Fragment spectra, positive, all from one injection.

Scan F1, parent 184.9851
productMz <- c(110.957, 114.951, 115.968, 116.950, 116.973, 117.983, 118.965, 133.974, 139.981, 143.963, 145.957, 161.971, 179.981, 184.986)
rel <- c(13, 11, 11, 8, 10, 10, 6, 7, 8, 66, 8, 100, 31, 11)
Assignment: Reads as inorganic or metal-containing ion. A better scan would help confirm this. Retention time: 370 s.

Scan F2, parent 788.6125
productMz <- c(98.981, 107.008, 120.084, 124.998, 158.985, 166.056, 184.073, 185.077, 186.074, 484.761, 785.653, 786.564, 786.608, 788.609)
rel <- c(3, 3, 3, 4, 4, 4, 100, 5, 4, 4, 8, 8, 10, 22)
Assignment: Likely formula C44H86NO8P ([M+H]+, ion C44H87NO8P+). A better scan would help confirm this. Retention time: 376 s.
Annotated peaks: 158.985 = C5H4O4P+ | 184.073 = C5H15NO4P+

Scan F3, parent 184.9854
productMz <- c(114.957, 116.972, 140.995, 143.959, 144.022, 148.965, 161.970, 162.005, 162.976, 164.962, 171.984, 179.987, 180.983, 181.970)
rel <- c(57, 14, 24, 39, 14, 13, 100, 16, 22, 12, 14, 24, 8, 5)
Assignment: Reads as inorganic or metal-containing ion. A better scan would help confirm this. Retention time: 368 s.

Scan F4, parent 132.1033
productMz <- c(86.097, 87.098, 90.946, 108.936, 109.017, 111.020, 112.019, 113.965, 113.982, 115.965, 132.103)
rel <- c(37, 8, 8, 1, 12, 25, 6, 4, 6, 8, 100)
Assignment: Likely formula C6H13NO2 ([M+H]+, ion C6H14NO2+). Retention time: 340 s.

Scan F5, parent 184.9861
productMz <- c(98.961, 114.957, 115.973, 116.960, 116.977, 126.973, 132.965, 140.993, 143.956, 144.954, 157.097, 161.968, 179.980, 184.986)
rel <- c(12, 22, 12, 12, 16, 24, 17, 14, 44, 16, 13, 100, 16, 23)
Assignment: Reads as inorganic or metal-containing ion. A better scan would help confirm this. Retention time: 356 s.

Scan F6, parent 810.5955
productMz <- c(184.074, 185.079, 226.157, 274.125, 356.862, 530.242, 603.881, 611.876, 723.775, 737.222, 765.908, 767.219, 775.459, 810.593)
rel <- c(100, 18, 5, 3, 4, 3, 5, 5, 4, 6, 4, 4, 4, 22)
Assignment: Tentative composition C44H86NNaO8P+. Another ion of the same compound would help confirm this. Retention time: 381 s.

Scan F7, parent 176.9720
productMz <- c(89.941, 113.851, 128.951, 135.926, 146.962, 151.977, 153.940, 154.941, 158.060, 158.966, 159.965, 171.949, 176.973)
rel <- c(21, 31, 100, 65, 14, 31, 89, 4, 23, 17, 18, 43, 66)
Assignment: Tentative composition CH7O6P2+. Some main peaks are unassigned, so the spectrum may be mixed. Retention time: 334 s.

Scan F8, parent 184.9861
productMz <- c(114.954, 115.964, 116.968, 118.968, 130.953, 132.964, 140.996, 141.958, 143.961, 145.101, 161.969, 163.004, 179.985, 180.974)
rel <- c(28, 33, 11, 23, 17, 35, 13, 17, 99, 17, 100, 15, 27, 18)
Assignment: Reads as inorganic or metal-containing ion. Retention time: 342 s.

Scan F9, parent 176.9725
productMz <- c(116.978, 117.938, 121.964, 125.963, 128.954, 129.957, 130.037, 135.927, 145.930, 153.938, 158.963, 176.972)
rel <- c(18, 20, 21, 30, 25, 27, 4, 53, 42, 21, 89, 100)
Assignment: Tentatively Medronic acid, O=P(O)(O)CP(=O)(O)O (CH6O6P2, [M+H]+). Retention time: 328 s.

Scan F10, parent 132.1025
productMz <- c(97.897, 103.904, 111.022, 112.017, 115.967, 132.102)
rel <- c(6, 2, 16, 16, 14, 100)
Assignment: Tentative composition C6H14NO2+. Retention time: 320 s.

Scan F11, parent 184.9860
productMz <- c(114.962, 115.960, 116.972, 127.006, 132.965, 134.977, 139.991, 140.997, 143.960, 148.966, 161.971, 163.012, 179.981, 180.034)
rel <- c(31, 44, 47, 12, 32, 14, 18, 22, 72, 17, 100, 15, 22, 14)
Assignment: Reads as inorganic or metal-containing ion. Retention time: 346 s.

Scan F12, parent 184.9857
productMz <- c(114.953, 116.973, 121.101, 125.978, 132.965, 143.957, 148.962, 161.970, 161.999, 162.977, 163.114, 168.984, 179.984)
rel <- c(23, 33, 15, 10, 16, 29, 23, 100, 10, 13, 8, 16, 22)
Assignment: Reads as inorganic or metal-containing ion. Retention time: 341 s.

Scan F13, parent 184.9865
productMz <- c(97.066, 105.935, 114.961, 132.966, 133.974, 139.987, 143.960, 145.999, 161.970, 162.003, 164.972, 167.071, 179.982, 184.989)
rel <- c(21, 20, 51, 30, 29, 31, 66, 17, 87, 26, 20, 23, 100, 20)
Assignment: Reads as inorganic or metal-containing ion. A better scan would help confirm this. Retention time: 345 s.

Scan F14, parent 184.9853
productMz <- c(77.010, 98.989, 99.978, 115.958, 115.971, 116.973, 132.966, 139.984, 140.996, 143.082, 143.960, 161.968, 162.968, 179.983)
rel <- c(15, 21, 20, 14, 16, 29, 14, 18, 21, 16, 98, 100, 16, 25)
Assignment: Reads as inorganic or metal-containing ion. A better scan would help confirm this. Retention time: 377 s.

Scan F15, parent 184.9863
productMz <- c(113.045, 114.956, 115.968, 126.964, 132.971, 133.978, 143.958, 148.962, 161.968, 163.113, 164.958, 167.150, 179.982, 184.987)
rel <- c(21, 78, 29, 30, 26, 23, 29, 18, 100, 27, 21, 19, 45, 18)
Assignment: Reads as inorganic or metal-containing ion. A better scan would help confirm this. Retention time: 349 s.

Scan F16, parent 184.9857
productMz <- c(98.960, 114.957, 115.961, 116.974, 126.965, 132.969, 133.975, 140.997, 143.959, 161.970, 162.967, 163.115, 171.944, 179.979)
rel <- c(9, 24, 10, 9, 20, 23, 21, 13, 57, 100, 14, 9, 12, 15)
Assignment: Reads as inorganic or metal-containing ion. Retention time: 343 s.

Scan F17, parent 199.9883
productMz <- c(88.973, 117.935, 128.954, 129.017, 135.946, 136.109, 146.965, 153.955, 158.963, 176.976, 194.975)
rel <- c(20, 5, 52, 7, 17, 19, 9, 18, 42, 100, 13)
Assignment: Reads as inorganic or metal-containing ion. Retention time: 340 s.

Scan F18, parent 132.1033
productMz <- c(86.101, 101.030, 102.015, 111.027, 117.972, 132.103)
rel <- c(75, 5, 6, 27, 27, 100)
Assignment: Tentative composition C6H14NO2+. Retention time: 318 s.

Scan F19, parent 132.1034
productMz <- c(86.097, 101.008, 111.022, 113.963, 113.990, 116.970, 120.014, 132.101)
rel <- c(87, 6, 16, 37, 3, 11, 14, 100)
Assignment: Likely formula C6H13NO2 ([M+H]+, ion C6H14NO2+). Class: Carboxylic acids and derivatives. A better scan would help confirm this. Retention time: 324 s.
Annotated peaks: 86.097 = C5H12N+ loss of CH2O2 | 132.101 = C6H14NO2+ precursor
Possible structures for C6H13NO2 [M+H]+ (probability): Isoleucine, CCC(C)C(N)C(=O)O (24%) | Leucine, CC(C)CC(N)C(=O)O (3%) | something else (73%)

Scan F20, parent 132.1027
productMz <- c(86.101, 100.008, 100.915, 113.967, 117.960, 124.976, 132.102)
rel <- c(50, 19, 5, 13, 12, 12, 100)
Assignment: Ion formula C6H14NO2+; adduct and structure open. Retention time: 321 s.

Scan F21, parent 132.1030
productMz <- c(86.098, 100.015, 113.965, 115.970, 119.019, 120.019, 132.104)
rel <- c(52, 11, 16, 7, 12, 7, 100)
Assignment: Likely formula C6H13NO2 ([M+H]+, ion C6H14NO2+). Retention time: 354 s.

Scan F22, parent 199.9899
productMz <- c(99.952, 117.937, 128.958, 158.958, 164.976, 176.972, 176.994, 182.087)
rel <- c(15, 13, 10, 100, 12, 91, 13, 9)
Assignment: Reads as inorganic or metal-containing ion. A better scan would help confirm this. Retention time: 335 s.

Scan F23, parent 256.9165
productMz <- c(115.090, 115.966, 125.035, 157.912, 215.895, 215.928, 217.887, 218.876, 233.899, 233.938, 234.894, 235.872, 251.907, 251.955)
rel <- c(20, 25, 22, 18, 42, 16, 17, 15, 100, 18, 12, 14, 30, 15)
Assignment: Reads as inorganic or metal-containing ion. A better scan would help confirm this. Retention time: 321 s.

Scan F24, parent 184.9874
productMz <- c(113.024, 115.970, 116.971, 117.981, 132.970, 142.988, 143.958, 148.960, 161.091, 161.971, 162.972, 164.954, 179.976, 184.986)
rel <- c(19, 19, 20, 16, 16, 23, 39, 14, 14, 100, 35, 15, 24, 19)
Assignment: Reads as inorganic or metal-containing ion. A better scan would help confirm this. Retention time: 375 s.

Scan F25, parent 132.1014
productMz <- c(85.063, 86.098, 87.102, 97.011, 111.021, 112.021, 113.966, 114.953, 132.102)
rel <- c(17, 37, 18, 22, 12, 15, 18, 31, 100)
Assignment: Tentative composition C6H14NO2+. A better scan would help confirm this. Retention time: 353 s.

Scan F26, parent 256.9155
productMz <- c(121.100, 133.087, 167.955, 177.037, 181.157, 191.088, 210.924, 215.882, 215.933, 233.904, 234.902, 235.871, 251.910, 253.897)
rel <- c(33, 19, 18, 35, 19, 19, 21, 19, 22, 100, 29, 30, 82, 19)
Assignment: Reads as inorganic or metal-containing ion. A better scan would help confirm this. Retention time: 336 s.

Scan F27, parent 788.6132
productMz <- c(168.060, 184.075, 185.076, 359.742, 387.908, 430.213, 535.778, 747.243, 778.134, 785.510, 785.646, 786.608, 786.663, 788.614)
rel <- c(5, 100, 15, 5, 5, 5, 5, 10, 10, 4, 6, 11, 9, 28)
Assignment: Likely formula C44H86NO8P ([M+H]+, ion C44H87NO8P+). Class: Glycerophospholipids. A better scan would help confirm this. Retention time: 378 s.

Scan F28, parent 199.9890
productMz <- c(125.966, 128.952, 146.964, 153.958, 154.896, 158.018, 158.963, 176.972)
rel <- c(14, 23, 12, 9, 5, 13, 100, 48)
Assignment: Reads as inorganic or metal-containing ion. Retention time: 330 s.

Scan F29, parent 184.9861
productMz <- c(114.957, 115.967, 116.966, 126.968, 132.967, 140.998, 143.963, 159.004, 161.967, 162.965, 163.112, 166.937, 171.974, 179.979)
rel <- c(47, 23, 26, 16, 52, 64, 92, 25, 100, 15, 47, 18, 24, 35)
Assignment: Reads as inorganic or metal-containing ion. Retention time: 343 s.

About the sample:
Sample origin: Homo sapiens
Acquired on: maXis
Study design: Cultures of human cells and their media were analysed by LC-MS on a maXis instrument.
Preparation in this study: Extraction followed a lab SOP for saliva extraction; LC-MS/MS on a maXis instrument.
Material: cell culture
Method: maXis
Dataset: Human cell cultures
Tags: cell cultures, media
MassIVE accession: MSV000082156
